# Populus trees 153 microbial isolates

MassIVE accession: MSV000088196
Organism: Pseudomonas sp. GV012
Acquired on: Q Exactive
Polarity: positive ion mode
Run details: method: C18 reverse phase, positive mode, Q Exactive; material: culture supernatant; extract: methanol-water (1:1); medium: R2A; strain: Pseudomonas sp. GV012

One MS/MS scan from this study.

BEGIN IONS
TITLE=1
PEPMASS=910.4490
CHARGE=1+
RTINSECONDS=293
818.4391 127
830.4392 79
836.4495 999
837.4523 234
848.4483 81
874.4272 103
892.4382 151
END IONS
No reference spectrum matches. No formula scored well. Losses from the precursor: H2O to 892.4382, 2 H2O to 874.4272, C2H2O3 to 836.4495.
